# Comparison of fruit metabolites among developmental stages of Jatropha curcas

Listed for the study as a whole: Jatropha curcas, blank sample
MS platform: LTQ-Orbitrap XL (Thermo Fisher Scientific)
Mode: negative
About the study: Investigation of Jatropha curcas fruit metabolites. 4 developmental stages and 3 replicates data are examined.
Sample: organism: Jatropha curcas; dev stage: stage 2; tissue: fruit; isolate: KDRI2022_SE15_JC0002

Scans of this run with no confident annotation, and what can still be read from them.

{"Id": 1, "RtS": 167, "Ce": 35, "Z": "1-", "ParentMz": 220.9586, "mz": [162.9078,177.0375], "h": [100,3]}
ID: Best ion formula, uncertain: C8H5Cl2O3-. What was isolated is the M+2 isotope of that ion.

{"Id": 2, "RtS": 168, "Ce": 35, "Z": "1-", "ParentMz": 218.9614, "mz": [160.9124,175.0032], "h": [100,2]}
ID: Best ion formula, uncertain: C8H5Cl2O3-. A better scan would help confirm this. Much of the strong signal is not assigned to this ion.

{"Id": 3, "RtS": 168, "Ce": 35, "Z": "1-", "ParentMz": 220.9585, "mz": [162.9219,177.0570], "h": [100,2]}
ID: Best ion formula, uncertain: C8H5Cl2O3-. What was isolated is the M+2 isotope of that ion.

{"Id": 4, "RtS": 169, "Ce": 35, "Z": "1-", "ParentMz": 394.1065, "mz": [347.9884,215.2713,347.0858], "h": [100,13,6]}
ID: Best ion formula, uncertain: C17H20N3O6S-. This ion alone may not settle the call. Much of the strong signal is not assigned to this ion.

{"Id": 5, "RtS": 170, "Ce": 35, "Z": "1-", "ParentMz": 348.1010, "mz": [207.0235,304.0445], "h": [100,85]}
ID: Tentatively Ampicillin, CC1(C)SC2C(NC(=O)C(N)c3ccccc3)C(=O)N2C1C(=O)O or a related isomer (C16H19N3O4S, [M-H]-). A better scan would help confirm this.
Chance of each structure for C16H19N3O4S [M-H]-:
Ampicillin, CC1(C)SC2C(NC(=O)C(N)c3ccccc3)C(=O)N2C1C(=O)O (56%)
CC1(C)SC2CN(NC(=O)Cc3ccccc3)C(=O)N2C1C(=O)O (6%)
Penicillin T, CC1(C)SC2C(NC(=O)Cc3ccc(N)cc3)C(=O)N2C1C(=O)O (6%)
cephradine, CC1=C(C(=O)O)N2C(=O)C(NC(=O)C(N)C3=CCC=CC3)C2SC1 (4%)
other (28%)
Fragment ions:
207.0235 C9H7N2O2S- (loss of C7H11NO2)

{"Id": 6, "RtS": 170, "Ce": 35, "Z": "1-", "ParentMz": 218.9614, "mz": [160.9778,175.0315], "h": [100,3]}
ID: Best ion formula, uncertain: C8H5Cl2O3-. A better scan would help confirm this. Much of the strong signal is not assigned to this ion.

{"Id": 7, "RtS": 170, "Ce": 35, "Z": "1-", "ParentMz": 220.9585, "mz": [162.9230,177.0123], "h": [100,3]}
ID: Ion formula C8H5Cl2O3-; adduct and structure open. What was isolated is the M+2 isotope of that ion.

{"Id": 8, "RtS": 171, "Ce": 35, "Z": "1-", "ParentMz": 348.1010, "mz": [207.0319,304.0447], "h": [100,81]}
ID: Tentatively Ampicillin, CC1(C)SC2C(NC(=O)C(N)c3ccccc3)C(=O)N2C1C(=O)O or a related isomer (C16H19N3O4S, [M-H]-). A better scan would help confirm this.
Chance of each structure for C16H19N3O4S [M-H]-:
Ampicillin, CC1(C)SC2C(NC(=O)C(N)c3ccccc3)C(=O)N2C1C(=O)O (56%)
CC1(C)SC2CN(NC(=O)Cc3ccccc3)C(=O)N2C1C(=O)O (6%)
Penicillin T, CC1(C)SC2C(NC(=O)Cc3ccc(N)cc3)C(=O)N2C1C(=O)O (6%)
cephradine, CC1=C(C(=O)O)N2C(=O)C(NC(=O)C(N)C3=CCC=CC3)C2SC1 (4%)
other (28%)

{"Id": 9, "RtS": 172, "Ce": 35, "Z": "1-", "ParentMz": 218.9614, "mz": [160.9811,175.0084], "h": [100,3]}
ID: Best ion formula, uncertain: C8H5Cl2O3-. Much of the strong signal is not assigned to this ion.

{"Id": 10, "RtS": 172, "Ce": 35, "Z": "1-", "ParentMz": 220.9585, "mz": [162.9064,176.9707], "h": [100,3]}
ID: Best ion formula, uncertain: C8H5Cl2O3-. What was isolated is the M+2 isotope of that ion.

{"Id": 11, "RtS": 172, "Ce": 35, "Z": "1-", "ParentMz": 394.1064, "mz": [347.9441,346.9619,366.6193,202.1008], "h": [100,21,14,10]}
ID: Best ion formula, uncertain: C17H20N3O6S-. This ion alone may not settle the call. Much of the strong signal is not assigned to this ion.

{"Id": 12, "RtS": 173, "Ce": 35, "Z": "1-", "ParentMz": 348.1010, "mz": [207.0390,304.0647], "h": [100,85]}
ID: Best ion formula, uncertain: C16H18N3O4S-. A better scan would help confirm this. Much of the strong signal is not assigned to this ion.

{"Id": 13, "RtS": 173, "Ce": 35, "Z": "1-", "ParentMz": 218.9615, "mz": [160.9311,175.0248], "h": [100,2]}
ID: Ion formula C8H5Cl2O3-; adduct and structure open. A better scan would help confirm this. Much of the strong signal is not assigned to this ion.

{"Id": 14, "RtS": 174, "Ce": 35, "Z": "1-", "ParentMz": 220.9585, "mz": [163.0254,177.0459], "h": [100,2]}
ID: Best ion formula, uncertain: C8H5Cl2O3-. What was isolated is the M+2 isotope of that ion.

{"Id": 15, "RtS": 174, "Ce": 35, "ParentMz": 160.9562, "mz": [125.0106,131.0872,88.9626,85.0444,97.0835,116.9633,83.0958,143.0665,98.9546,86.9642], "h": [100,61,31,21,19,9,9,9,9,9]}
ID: Best ion formula, uncertain: C6H3Cl2O-. May be an in-source fragment. Much of the strong signal is not assigned to this ion.
